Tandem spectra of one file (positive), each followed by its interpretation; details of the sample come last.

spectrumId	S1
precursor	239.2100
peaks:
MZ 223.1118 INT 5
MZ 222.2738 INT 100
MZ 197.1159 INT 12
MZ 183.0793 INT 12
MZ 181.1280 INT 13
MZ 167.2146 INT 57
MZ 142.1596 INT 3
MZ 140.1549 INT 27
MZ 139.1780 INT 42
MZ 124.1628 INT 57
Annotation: Best ion formula, uncertain: C14H27N2O+. This scan alone may not settle the call. Some main peaks are unassigned, so the spectrum may be mixed. Observed at 32.2 min.

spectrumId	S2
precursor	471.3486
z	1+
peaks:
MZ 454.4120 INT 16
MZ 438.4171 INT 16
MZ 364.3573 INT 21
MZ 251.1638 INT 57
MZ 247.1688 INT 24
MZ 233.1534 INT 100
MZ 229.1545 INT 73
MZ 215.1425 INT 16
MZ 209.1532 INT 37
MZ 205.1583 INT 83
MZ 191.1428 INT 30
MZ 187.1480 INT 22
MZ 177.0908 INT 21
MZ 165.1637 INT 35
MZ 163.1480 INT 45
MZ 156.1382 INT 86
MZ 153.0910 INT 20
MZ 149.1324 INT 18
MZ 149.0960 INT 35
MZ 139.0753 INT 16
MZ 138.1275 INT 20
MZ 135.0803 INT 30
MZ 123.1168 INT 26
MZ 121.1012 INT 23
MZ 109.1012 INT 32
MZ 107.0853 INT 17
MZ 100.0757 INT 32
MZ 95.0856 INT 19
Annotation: Likely formula C30H46O4 ([M+H]+, ion C30H47O4+). Estimated probability 0.75. Observed at 32.3 min.
Peaks: m/z 251.1638 C15H23O3+; m/z 247.1688 C16H23O2+; m/z 233.1534 C15H21O2+; m/z 215.1425 C15H19O+; m/z 209.1532 C13H21O2+; m/z 205.1583 C14H21O+; m/z 191.1428 C13H19O+; m/z 187.1480 C14H19+; m/z 177.0908 C11H13O2+; m/z 165.1637 C12H21+; m/z 163.1480 C12H19+; m/z 153.0910 C9H13O2+; m/z 149.1324 C11H17+; m/z 149.0960 C10H13O+; m/z 139.0753 C8H11O2+; m/z 135.0803 C9H11O+; m/z 123.1168 C9H15+; m/z 121.1012 C9H13+; m/z 109.1012 C8H13+; m/z 107.0853 C8H11+; m/z 95.0856 C7H11+
Ranked candidates for C30H46O4 [M+H]+: enoxolone, CC1(C(=O)O)CCC2(C)CCC3(C)C(=CC(=O)C4C5(C)CCC(O)C(C)(C)C5CCC43C)C2C1 0.28; C=C1CCC(CC=C(C)CCC=C(CCC=C(C)C)C(=O)O)C(C)(C)C1CCC(C)=CC(=O)O 0.09; Obtusilin, CC1CCC2(C(=O)O)CCC3(C)C(=CC(=O)C4C5(C)CCC(O)C(C)(C)C5CCC43C)C2C1C 0.03; not listed 0.60

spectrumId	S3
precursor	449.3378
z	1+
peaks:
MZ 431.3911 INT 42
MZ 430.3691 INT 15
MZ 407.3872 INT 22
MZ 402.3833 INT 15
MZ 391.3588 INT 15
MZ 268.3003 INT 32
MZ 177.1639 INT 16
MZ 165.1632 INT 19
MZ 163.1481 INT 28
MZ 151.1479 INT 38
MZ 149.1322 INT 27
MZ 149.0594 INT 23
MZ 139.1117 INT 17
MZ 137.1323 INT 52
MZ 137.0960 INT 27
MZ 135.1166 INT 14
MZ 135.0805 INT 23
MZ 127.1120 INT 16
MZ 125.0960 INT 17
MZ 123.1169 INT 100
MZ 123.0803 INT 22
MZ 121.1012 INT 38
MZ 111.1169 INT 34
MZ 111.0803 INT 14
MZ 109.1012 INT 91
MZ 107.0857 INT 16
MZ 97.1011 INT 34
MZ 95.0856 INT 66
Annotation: Small ions: 165.1632 C12H21+, 163.1481 C12H19+, 151.1479 C11H19+, 149.1322 C11H17+, 137.1323 C10H17+, 135.1166 C10H15+, 123.1169 C9H15+, 121.1012 C9H13+, 111.1169 C8H15+, 109.1012 C8H13+, 107.0857 C8H11+, 97.1011 C7H13+, 95.0856 C7H11+. Ranked ion formulas (unconfirmed): C26H45N2O4+ (score 0.24, explains 90%). Observed at 32.7 min.

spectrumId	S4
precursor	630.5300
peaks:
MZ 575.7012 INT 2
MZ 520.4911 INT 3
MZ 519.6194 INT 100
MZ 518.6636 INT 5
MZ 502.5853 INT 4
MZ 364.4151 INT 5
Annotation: Reads as inorganic or metal-containing ion. This scan alone may not settle the call. Estimated probability 0.78. Observed at 33.0 min.

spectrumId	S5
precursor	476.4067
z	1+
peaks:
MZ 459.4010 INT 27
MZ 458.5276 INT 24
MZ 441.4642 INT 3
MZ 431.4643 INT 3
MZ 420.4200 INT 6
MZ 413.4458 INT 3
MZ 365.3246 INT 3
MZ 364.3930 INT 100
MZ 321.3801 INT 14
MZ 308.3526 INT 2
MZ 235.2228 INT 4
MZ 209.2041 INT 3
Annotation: Ranked ion formulas (unconfirmed): C30H54NO3+ (score 0.11, explains 28%). Observed at 33.0 min.

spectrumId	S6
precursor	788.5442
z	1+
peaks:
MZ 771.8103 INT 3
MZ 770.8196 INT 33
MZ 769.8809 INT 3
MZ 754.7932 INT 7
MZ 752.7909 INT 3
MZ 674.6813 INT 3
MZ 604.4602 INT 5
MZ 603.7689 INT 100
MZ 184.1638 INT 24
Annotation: Best ion formula, uncertain: C42H79NO10P+. Some main peaks are unassigned, so the spectrum may be mixed. Observed at 32.8 min.

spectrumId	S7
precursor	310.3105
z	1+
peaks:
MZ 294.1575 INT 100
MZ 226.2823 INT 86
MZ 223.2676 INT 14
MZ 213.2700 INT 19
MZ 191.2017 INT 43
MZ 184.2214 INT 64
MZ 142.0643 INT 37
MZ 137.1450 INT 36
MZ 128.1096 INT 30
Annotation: Best ion formula, uncertain: C20H40NO+. Some main peaks are unassigned, so the spectrum may be mixed. Observed at 32.8 min.

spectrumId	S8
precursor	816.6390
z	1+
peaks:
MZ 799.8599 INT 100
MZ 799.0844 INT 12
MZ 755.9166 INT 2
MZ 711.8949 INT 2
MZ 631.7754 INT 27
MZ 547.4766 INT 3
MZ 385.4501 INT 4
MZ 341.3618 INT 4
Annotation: Ion formula C42H90NO13+; adduct and structure open. This scan alone may not settle the call. Some main peaks are unassigned, so the spectrum may be mixed. Observed at 32.7 min.

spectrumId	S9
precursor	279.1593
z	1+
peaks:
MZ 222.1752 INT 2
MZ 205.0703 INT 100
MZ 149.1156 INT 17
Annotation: Best ion formula, uncertain: C16H23O4+. This scan alone may not settle the call. Some main peaks are unassigned, so the spectrum may be mixed. Observed at 32.8 min.

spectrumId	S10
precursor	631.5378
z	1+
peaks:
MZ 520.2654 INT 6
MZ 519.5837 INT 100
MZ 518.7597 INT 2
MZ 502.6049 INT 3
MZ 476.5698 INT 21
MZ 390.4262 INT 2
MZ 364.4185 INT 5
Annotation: Reads as inorganic or metal-containing ion. This scan alone may not settle the call. Estimated probability 0.75. Observed at 32.7 min.

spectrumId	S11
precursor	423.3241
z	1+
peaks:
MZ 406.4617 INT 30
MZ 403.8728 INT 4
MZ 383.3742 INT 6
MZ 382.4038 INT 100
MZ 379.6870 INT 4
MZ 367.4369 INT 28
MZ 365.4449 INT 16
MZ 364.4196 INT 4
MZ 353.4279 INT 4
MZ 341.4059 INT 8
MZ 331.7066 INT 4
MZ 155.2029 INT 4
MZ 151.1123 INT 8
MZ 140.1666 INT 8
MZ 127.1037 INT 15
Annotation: Best ion formula, uncertain: C27H44NaO2+. Another ion of the same compound would help confirm this. Some main peaks are unassigned, so the spectrum may be mixed. Observed at 32.6 min.

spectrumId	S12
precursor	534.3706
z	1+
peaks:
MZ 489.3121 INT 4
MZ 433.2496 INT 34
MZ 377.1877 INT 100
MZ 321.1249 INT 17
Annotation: Ranked ion formulas (unconfirmed): C31H53NO4P+ (score 0.19, explains 100%). Observed at 32.9 min.

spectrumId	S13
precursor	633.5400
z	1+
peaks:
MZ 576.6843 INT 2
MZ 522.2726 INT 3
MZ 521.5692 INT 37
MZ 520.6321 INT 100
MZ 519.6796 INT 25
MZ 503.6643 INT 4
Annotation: Reads as inorganic or metal-containing ion. Estimated probability 0.80. Observed at 32.9 min.

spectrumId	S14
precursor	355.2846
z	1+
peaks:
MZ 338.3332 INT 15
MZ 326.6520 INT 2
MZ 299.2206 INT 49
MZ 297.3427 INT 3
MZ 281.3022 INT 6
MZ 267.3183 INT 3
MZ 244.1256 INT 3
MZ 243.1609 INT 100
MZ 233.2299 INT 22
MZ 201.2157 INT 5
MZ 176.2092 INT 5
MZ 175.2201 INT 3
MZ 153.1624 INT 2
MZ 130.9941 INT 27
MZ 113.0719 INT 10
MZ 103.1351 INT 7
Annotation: Best ion formula, uncertain: C21H39O4+. This scan alone may not settle the call. Observed at 32.6 min.

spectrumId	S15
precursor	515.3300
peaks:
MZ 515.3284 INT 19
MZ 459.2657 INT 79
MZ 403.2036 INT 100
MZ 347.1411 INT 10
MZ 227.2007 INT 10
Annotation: Likely formula C31H47O4P ([M+H]+, ion C31H48O4P+). Estimated probability 0.85. Observed at 33.0 min.
Peaks: m/z 515.3284 C31H48O4P+ (precursor); m/z 459.2657 C27H40O4P+ loss of C4H8; m/z 403.2036 C23H32O4P+; m/z 347.1411 C19H24O4P+

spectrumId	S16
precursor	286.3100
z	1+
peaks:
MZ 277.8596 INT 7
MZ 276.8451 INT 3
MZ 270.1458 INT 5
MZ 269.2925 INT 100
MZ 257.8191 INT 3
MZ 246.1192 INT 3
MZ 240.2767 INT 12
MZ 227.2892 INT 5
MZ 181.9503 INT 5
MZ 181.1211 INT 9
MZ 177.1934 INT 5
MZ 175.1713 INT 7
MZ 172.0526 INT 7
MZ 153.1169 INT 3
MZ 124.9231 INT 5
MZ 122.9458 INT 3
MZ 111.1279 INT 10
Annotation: Best ion formula, uncertain: C18H40NO+. Some main peaks are unassigned, so the spectrum may be mixed. Observed at 32.8 min.

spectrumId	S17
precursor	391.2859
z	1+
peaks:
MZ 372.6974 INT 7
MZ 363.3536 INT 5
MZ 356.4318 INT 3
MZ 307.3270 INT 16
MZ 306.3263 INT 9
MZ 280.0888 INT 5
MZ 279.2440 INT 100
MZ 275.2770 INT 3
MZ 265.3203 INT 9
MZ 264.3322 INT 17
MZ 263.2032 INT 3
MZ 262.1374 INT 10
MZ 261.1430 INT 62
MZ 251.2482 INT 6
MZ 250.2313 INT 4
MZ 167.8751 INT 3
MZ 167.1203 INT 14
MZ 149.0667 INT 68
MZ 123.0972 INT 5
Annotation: Ion formula C24H39O4+; adduct and structure open. This scan alone may not settle the call. Some main peaks are unassigned, so the spectrum may be mixed. Observed at 32.3 min.

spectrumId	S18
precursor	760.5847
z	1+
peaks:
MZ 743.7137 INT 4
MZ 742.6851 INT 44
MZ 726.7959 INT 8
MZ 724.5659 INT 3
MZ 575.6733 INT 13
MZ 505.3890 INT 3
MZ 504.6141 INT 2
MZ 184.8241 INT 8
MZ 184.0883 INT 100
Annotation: Probably PC 34:1, C42H82NO8P, as [M+H]+. Estimated probability 0.77. Observed at 32.8 min.

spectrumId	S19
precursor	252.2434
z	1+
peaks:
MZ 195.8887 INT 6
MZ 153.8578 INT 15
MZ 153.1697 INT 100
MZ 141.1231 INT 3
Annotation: Ion formula C15H30N3+; adduct and structure open. This scan alone may not settle the call. Some main peaks are unassigned, so the spectrum may be mixed. Observed at 32.2 min.

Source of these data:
Organism or sample type: Homo sapiens
Instrument: LTQ Orbitrap Velos
Run details: method: lipidomics LC-MS/MS positive mode, HSS T3 column, LTQ Orbitrap Velos; material: primary human airway epithelial cells; time: 24 h; treatment: mock infection
Dataset: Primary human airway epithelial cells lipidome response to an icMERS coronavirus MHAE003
